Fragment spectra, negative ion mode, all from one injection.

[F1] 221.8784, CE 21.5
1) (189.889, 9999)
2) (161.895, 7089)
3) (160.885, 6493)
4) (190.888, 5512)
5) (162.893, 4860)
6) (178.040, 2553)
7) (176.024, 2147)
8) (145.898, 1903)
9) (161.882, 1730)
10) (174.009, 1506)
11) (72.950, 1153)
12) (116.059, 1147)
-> Likely inorganic or metal-containing ion. (p = 0.80). RT 916 s.

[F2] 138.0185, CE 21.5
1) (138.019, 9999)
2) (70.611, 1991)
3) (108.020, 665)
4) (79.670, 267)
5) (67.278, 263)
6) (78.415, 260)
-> Likely inorganic or metal-containing ion. This scan alone may not settle the call. (p = 0.78). RT 917 s.

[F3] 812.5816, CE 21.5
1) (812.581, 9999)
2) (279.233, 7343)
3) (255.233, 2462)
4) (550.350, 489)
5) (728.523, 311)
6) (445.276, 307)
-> Tentatively CCCCCC=CCC=CCCCCCCCC(=O)OC(COC(=O)CCCCCCCCCCCCCCC)COP(=O)(O)OCCNC(=O)CCCCC or a related isomer (C45H84NO9P, [M-H]-). Class: Glycerophospholipids. (p = 0.52). RT 917 s.
Peaks: 255.233: C16H31O2-; 279.233: C18H31O2-; 445.276: C30H37O3-; 728.523: C40H75NO8P-; 812.581: C45H83NO9P- (precursor)
Chance of each structure for C45H84NO9P [M-H]-: 16% CCCCCC=CCC=CCCCCCCCC(=O)OCC(COP(=O)(O)OCCNC(=O)CCCCC)OC(=O)CCCCCCCCCCCCCCC; 13% CCCCCC=CCC=CCCCCCCCC(=O)OC(COC(=O)CCCCCCCCCCCCCCC)COP(=O)(O)OCCNC(=O)CCCCC; 5% CCCCCC=CCC=CCCCCCCCC(=O)OCC(COP(=O)(O)OCCNC(=O)CCCCCCC)OC(=O)CCCCCCCCCCCCC; 4% CCCCCC=CCC=CCCCCCCCC(=O)OCC(COP(=O)(O)OCCNC(=O)CCCCCCCCCCC)OC(=O)CCCCCCCCC; 62% none of these

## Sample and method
Organism: Solanum lycopersicum
Mass spectrometer: Thermo Q Exactive Plus Orbitrap
Sample metadata: treatment: control (no waterlogging); strain: Moneymaker; extract: isopropanol/chloroform/methanol lipid extraction; method: C30 reversed phase, negative mode; material: roots; chromatography: Reversed phase; Thermo Accucore C30 (150 x 2.1mm,2.6um)
Data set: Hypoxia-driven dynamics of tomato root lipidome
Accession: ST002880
